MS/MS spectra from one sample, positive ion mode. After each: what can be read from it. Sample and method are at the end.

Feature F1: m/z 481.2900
++, 10 to 50%: 463.2818 [C28H40NaO4+ (loss of H2O)],149.0962 [C10H13O+],109.1012 [C8H13+],95.0855 [C7H11+],81.0700 [C6H9+],121.1013,187.1118 [C13H15O+]
+++, over 50%: 481.2921 [C28H42NaO5+ (precursor)],133.1012,107.0856 [C8H11+]
Ion formula probably C28H42NaO5+. Another ion of the same compound would help confirm this. Estimated probability 0.60. RT 4.1 min.

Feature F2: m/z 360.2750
++, 10 to 50%: 275.2003 [C18H27O2+ (loss of CH11NO3)],319.2190,95.0856 [C7H11+],121.1012,81.0700 [C6H9+],325.2388 [C19H33O4+ (loss of H2O + NH3)],109.1013 [C8H13+],107.0855 [C8H11+]
+++, over 50%: 318.2145,293.2107 [C18H29O3+ (loss of CH9NO2)]
C19H38NO5+; most likely C19H34O5 as [M+NH4]+. No structure assigned. Estimated probability 0.93. RT 4.1 min.

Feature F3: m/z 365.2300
++, 10 to 50%: 271.2055 [C19H27O+ (loss of H7NaO4)],95.0855 [C7H11+],133.1012,167.1069 [C10H15O2+],107.0856 [C8H11+],93.0700 [C7H9+],109.1012 [C8H13+],81.0701 [C6H9+],253.1952
+++, over 50%: 365.2308 [C19H34NaO5+ (precursor)]
C19H34NaO5+; most likely C19H34O5 as [M+Na]+. No structure assigned. Another ion of the same compound would help confirm this. Estimated probability 0.87. RT 4.2 min.

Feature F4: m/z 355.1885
+, up to 10%: 159.1170
++, 10 to 50%: 81.0701 [C6H9+],95.0856 [C7H11+],137.0598 [C8H9O2+],121.1012,109.1011 [C8H13+],107.0856 [C8H11+],147.1172,119.0857 [C9H11+]
+++, over 50%: 355.1889 [C20H28NaO4+ (precursor)]
C20H28NaO4+; most likely C20H28O4 as [M+Na]+. No structure assigned. Likely class: Prenol lipids. Estimated probability 0.77. RT 4.3 min.

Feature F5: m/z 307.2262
++, 10 to 50%: 135.1169 [C10H15+],289.2162 [C19H29O2+ (loss of H2O)],243.2110 [C18H27+ (loss of CH2O2 + H2O)],109.1012 [C8H13+],121.1012,147.1169
+++, over 50%: 307.2266 [C19H31O3+ (precursor)],145.1013,95.0856 [C7H11+],81.0701 [C6H9+]
Composition C19H31O3+; not identified further. This scan alone may not settle the call. Estimated probability 0.97. RT 4.4 min.

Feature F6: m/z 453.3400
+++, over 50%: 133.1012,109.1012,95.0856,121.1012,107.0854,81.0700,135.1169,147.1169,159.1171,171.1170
Low-mass fragments fit 171.1170 C13H15+, 135.1169 C10H15+, 109.1012 C8H13+, 107.0854 C8H11+, 95.0856 C7H11+, 81.0700 C6H9+. Candidate ion formulas, none certain: C27H49O3S+ (score 0.36, explains 100%); C23H49O8+ (score 0.12, explains 100%). RT 4.4 min.

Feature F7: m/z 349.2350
++, 10 to 50%: 285.1844 [C19H25O2+ (loss of C2H8O2)],331.1904,303.1946 [C19H27O3+ (loss of C2H6O)],271.2056 [C19H27O+ (loss of C2H6O3)],95.0855 [C7H11+],107.0855 [C8H11+],121.1012,81.0700 [C6H9+],289.1796 [C18H25O3+ (loss of C3H8O)]
+++, over 50%: 349.2361 [C21H33O4+ (precursor)]
C21H33O4+; most likely C21H32O4 as [M+H]+. No structure assigned. Estimated probability 0.71. RT 4.5 min.
Structure candidates, most likely first: Alfadolone, CC12CC(=O)C3C(CCC4CC(O)CCC43C)C1CCC2C(=O)CO as [M+H]+ (24%); CC(=O)C1(O)CCC2C3CCC4CC(O)CCC4(C)C3C(=O)CC21C as [M+H]+ (11%); CC12CCCCC1CCC1C2C2CC3(C(O)O2)C(C(=O)CO)CCC13 as [M+H]+ (7%); CC12CCC(O)CC1CCC1C2C(O)CC2(C)C1CCC2(O)C(=O)CO as [M+H-H2O]+ (7%); CC(=O)C1CCC2C3CCC4CC(O)C(O)CC4(C)C3C(=O)CC12C as [M+H]+ (5%); none of these (46%)

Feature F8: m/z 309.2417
+++, over 50%: 95.0856 [C7H11+],81.0701 [C6H9+],93.0700 [C7H9+],277.2158 [C18H29O2+ (loss of CH4O)],109.1013 [C8H13+],69.0702 [C5H9+],107.0855 [C8H11+],67.0546 [C5H7+],121.1012,135.1168 [C10H15+]
Likely the lipid FA 18:3;O methyl ester (C19H32O3, [M+H]+). Estimated probability 0.72. RT 4.6 min.

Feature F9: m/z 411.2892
++, 10 to 50%: 133.1012,255.2107 [C19H27+],89.0598,323.1276,109.1012 [C8H13+],159.1168,133.0862,131.0856
+++, over 50%: 173.1326 [C13H17+],111.0805 [C7H11O+]
C27H39O3+; most likely C27H38O3 as [M+H]+. No structure assigned. Estimated probability 0.79. RT 4.7 min.

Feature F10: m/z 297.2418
+++, over 50%: 153.1275 [C10H17O+],145.1013,279.2315 [C18H31O2+ (loss of H2O)],95.0856 [C7H11+],69.0702 [C5H9+],251.1794,81.0701 [C6H9+],135.1169 [C10H15+],121.1012,83.0857 [C6H11+]
Likely the lipid FA 18:2;O (C18H32O3, [M+H]+). Estimated probability 0.87. RT 4.8 min.

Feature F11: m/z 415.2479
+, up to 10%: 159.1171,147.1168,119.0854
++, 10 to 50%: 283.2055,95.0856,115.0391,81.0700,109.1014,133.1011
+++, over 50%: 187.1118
Precursor loses C5H8O4 to 283.2055. Candidate ion formulas, none certain: C25H35O5+ (score 0.89, explains 100%). Assuming C25H35O5+: fragments: 283.2055 C20H27O+, 187.1118 C13H15O+, 119.0854 C9H11+, 115.0391 C5H7O3+, 109.1014 C8H13+, 95.0856 C7H11+, 81.0700 C6H9+. RT 4.8 min.

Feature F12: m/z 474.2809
++, 10 to 50%: 107.0856 [C8H11+],56.0500 [C3H6N+],122.1093,55.0547 [C4H7+],170.1176 [C9H16NO2+],81.0700 [C6H9+],86.0601 [C4H8NO+]
+++, over 50%: 123.1169 [C9H15+],84.0445 [C4H6NO+],125.0962 [C8H13O+]
C22H40N3O8+; most likely C22H36N2O8 as [M+NH4]+. No structure assigned. Another ion of the same compound would help confirm this. Estimated probability 0.82. RT 4.9 min.

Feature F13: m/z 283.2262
+++, over 50%: 155.1067 [C9H15O2+],125.0961 [C8H13O+],251.2005 [C16H27O2+ (loss of CH4O)],81.0700 [C6H9+],95.0855 [C7H11+],113.0961 [C7H13O+],85.1013 [C6H13+],121.1012,109.1012 [C8H13+],69.0702 [C5H9+]
Tentatively the lipid FA 16:2;O methyl ester (C17H30O3, [M+H]+). Estimated probability 0.80. RT 4.9 min.

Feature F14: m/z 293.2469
++, 10 to 50%: 123.1169 [C9H15+],293.2477 [C19H33O2+ (precursor)],121.1013,93.0699 [C7H9+],137.1326 [C10H17+],159.1169
+++, over 50%: 95.0856 [C7H11+],81.0701 [C6H9+],67.0546 [C5H7+],109.1013 [C8H13+]
Tentatively the lipid FA 18:3 methyl ester (C19H32O2, [M+H]+). Estimated probability 0.59. RT 5.0 min.

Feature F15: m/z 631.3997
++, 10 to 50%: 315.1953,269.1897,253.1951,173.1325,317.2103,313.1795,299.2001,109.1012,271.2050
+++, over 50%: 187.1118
Candidate ion formulas, none certain: C40H55O6+ (score 0.66, explains 96%). Top candidate: [M+H]+ of C40H54O6. Assuming C40H55O6+: assigned ions: 317.2103 C20H29O3+, 315.1953 C20H27O3+, 313.1795 C20H25O3+, 299.2001 C20H27O2+, 271.2050 C19H27O+, 269.1897 C19H25O+, 253.1951 C19H25+, 187.1118 C13H15O+, 173.1325 C13H17+, 109.1012 C8H13+. RT 5.0 min.

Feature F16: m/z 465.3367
++, 10 to 50%: 153.1274 [C10H17O+],109.1012 [C8H13+],313.2155 [C21H29O2+],131.0856,133.1011,157.1012 [C12H13+],95.0855 [C7H11+]
+++, over 50%: 171.1169 [C13H15+],253.1949 [C19H25+],147.1168
Composition C31H45O3+; not identified further. Likely class: Prenol lipids. This scan alone may not settle the call. Estimated probability 0.93. RT 5.1 min.

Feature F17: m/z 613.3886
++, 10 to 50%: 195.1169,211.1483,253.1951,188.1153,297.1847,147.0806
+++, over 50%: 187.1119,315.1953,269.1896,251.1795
Candidate ion formulas, none certain: C40H53O5+ (score 0.66, explains 95%). Top candidate: [M+H]+ of C40H52O5. Assuming C40H53O5+: peaks explained: 315.1953 C20H27O3+, 297.1847 C20H25O2+, 269.1896 C19H25O+, 253.1951 C19H25+, 251.1795 C19H23+, 211.1483 C16H19+, 195.1169 C15H15+, 187.1119 C13H15O+, 147.0806 C10H11O+. RT 5.1 min.

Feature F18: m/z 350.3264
+, up to 10%: 107.0703 [C4H11O3+],73.0287 [C3H5O2+],287.2000,57.0703,107.0854,71.0858,167.1068
++, 10 to 50%: 133.0860
+++, over 50%: 151.0966 [C6H15O4+],89.0598
[M+NH4]+ of C19H40O4; a weak lead is 2-[2-(2-tridecoxyethoxy)ethoxy]ethanol, CCCCCCCCCCCCCOCCOCCOCCO or something close to it. Estimated probability 0.56. RT 5.1 min.
Structure candidates for C19H40O4 [M+NH4]+, most likely first: 2-[2-(2-tridecoxyethoxy)ethoxy]ethanol, CCCCCCCCCCCCCOCCOCCOCCO (56%); none of these (44%)

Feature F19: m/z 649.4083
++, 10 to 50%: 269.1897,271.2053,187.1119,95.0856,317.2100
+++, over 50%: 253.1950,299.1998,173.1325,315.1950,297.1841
Candidate ion formulas, none certain: C40H57O7+ (score 0.57, explains 100%). Top candidate: [M+H]+ of C40H56O7. Assuming C40H57O7+: fragments: 317.2100 C20H29O3+, 315.1950 C20H27O3+, 299.1998 C20H27O2+, 297.1841 C20H25O2+, 271.2053 C19H27O+, 269.1897 C19H25O+, 253.1950 C19H25+, 187.1119 C13H15O+, 173.1325 C13H17+, 95.0856 C7H11+. RT 5.2 min.

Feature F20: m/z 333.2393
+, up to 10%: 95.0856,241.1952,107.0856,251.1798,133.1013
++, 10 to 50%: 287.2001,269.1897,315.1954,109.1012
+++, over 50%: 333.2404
Ion formula probably C19H34NaO3+. Another ion of the same compound would help confirm this. RT 5.3 min.

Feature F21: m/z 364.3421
+, up to 10%: 73.0287 [C3H5O2+],107.0703 [C4H11O3+],71.0858,57.0704,152.1001,109.1009
++, 10 to 50%: 133.0860
+++, over 50%: 151.0966 [C6H15O4+],89.0598
[M+NH4]+ of C20H42O4; a weak lead is 2-[2-(2-tetradecoxyethoxy)ethoxy]ethanol, CCCCCCCCCCCCCCOCCOCCOCCO or something close to it. Likely class: Organooxygen compounds. Estimated probability 0.59. RT 5.4 min.
Structure candidates for C20H42O4 [M+NH4]+, most likely first: 2-[2-(2-tetradecoxyethoxy)ethoxy]ethanol, CCCCCCCCCCCCCCOCCOCCOCCO (59%); none of these (41%)

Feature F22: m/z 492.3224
+, up to 10%: 364.1760,308.1126,193.1199,420.2386
++, 10 to 50%: 419.2348 [C24H36O4P+ (loss of C4H11N)],475.2967 [C28H44O4P+ (loss of NH3)],57.0704 [C4H9+]
+++, over 50%: 363.1723 [C20H28O4P+],307.1089 [C16H20O4P+],251.0466 [C12H12O4P+]
[M+NH4]+ of C28H43O4P; best candidate, uncertain: bis(2,4-ditert-butylphenyl) hydrogen phosphate, CC(C)(C)c1ccc(OP(=O)(O)Oc2ccc(C(C)(C)C)cc2C(C)(C)C)c(C(C)(C)C)c1. Likely class: Organic phosphoric acids and derivatives. Estimated probability 0.64. RT 5.4 min.
Structure candidates for C28H43O4P [M+NH4]+, most likely first: bis(2,4-ditert-butylphenyl) hydrogen phosphate, CC(C)(C)c1ccc(OP(=O)(O)Oc2ccc(C(C)(C)C)cc2C(C)(C)C)c(C(C)(C)C)c1 (64%); bis(2,6-ditert-butylphenyl) hydrogen phosphate, CC(C)(C)c1cccc(C(C)(C)C)c1OP(=O)(O)Oc1c(C(C)(C)C)cccc1C(C)(C)C (4%); bis(3,5-ditert-butylphenyl) hydrogen phosphate, CC(C)(C)c1cc(OP(=O)(O)Oc2cc(C(C)(C)C)cc(C(C)(C)C)c2)cc(C(C)(C)C)c1 (3%); none of these (29%)

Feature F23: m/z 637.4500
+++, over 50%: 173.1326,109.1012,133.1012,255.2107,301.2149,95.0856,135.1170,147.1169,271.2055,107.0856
Low-mass fragments fit 173.1326 C13H17+, 135.1170 C10H15+, 109.1012 C8H13+, 107.0856 C8H11+, 95.0856 C7H11+. Candidate ion formulas, none certain: C33H65O11+ (score 0.17, explains 100%). RT 5.4 min.

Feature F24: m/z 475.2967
+, up to 10%: 364.1758,308.1118,252.0503,95.0856,109.1013
++, 10 to 50%: 57.0704 [C4H9+],419.2349 [C24H36O4P+ (loss of C4H8)]
+++, over 50%: 363.1724 [C20H28O4P+],251.0468 [C12H12O4P+],307.1089 [C16H20O4P+]
[M+H]+ of C28H43O4P; best candidate, uncertain: bis(2,4-ditert-butylphenyl) hydrogen phosphate, CC(C)(C)c1ccc(OP(=O)(O)Oc2ccc(C(C)(C)C)cc2C(C)(C)C)c(C(C)(C)C)c1. Likely class: Organic phosphoric acids and derivatives. Estimated probability 0.58. RT 5.4 min.
Structure candidates for C28H43O4P [M+H]+, most likely first: bis(2,4-ditert-butylphenyl) hydrogen phosphate, CC(C)(C)c1ccc(OP(=O)(O)Oc2ccc(C(C)(C)C)cc2C(C)(C)C)c(C(C)(C)C)c1 (58%); none of these (42%)

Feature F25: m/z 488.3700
++, 10 to 50%: 135.1170 [C10H15+],109.1013 [C8H13+],153.1275 [C10H17O+],243.2107 [C18H27+],147.1169,133.1013
+++, over 50%: 271.2055,301.2158,255.2109 [C19H27+],173.1327 [C13H17+]
Ion formula probably C28H51NNaO4+. Another ion of the same compound would help confirm this. Estimated probability 0.72. RT 5.5 min.

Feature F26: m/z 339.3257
+++, over 50%: 57.0703 [C4H9+],95.0855 [C7H11+],71.0858 [C5H11+],69.0702 [C5H9+],83.0856 [C6H11+],81.0700 [C6H9+],97.1011 [C7H13+],135.1169 [C10H15+],109.1012 [C8H13+],85.1013 [C6H13+]
[M+H-H2O]+ of C22H44O3; a weak lead is 8-hydroxydocosanoic acid, CCCCCCCCCCCCCCC(O)CCCCCCC(=O)O or something close to it. Likely class: Fatty Acyls. Estimated probability 0.51. RT 5.6 min.

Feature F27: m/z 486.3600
++, 10 to 50%: 173.1328 [C13H17+],81.0701 [C6H9+],107.0857 [C8H11+]
+++, over 50%: 109.1013 [C8H13+],151.1118 [C10H15O+],133.1012,93.0700 [C7H9+],135.1168 [C10H15+],253.1952 [C19H25+],95.0856 [C7H11+]
Ion formula probably C30H48NO4+. This scan alone may not settle the call. Estimated probability 0.71. RT 5.6 min.

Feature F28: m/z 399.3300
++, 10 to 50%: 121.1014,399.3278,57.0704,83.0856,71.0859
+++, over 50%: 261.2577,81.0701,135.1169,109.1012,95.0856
Low-mass fragments fit 135.1169 C10H15+, 109.1012 C8H13+, 95.0856 C7H11+, 83.0856 C6H11+, 81.0701 C6H9+, 71.0859 C5H11+, 57.0704 C4H9+. Candidate ion formulas, none certain: C24H47O2S+ (score 0.08, explains 100%). RT 5.7 min.

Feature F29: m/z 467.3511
++, 10 to 50%: 95.0856 [C7H11+],109.1012 [C8H13+],133.1012,97.1012 [C7H13+],81.0700 [C6H9+],83.0857 [C6H11+],421.3499,173.1323 [C13H17+],121.1012
+++, over 50%: 309.2205 [C22H29O+]
Ion formula probably C31H47O3+. Estimated probability 0.81. RT 5.7 min.

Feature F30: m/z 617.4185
++, 10 to 50%: 271.2054 [C19H27O+],149.0962 [C10H13O+],253.1949 [C19H25+],109.1012 [C8H13+],255.2110 [C19H27+],133.1013,95.0856 [C7H11+]
+++, over 50%: 173.1326 [C13H17+],315.1952 [C20H27O3+],269.1901 [C19H25O+]
Ion formula probably C40H57O5+. Estimated probability 0.50. RT 5.7 min.

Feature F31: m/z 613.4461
+, up to 10%: 81.0701 [C6H9+],109.1014 [C8H13+],188.1150,121.1014,253.1951 [C19H25+]
++, 10 to 50%: 269.1893 [C19H25O+],95.0855 [C7H11+],316.1993
+++, over 50%: 187.1118 [C13H15O+],315.1954 [C20H27O3+]
C38H61O6+; most likely C38H60O6 as [M+H]+. No structure assigned. Estimated probability 0.86. RT 5.8 min.

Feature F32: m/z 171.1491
+, up to 10%: 72.0811,55.0547,143.0855,156.0937
++, 10 to 50%: 72.0447 [C3H6NO+ (loss of C6H13N)],83.0857 [C6H11+ (loss of C3H8N2O)]
+++, over 50%: 171.1493 [C9H19N2O+ (precursor)],130.0612,89.0710 [C3H9N2O+ (loss of C6H10)],100.1121 [C6H14N+ (loss of C3H5NO)]
C9H19N2O+; most likely C9H18N2O as [M+H]+. No structure assigned. Estimated probability 0.93. RT 5.8 min.

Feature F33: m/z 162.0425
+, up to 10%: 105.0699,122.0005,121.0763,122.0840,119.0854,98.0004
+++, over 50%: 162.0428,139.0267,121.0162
Reads as calcium adduct ion (CaC2H10N4O2+). Estimated probability 0.67. RT 5.8 min.

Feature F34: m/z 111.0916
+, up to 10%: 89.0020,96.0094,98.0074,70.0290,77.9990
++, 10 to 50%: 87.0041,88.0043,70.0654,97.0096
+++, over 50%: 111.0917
Composition C6H11N2+; not identified further. This scan alone may not settle the call. RT 5.9 min.

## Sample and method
Source given for the study: environmental samples
Acquired on: Q Exactive
Preparation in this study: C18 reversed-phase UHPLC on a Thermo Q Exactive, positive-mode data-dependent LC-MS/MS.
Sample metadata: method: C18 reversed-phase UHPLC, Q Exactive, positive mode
Dataset: EMP 500 Metabolomics
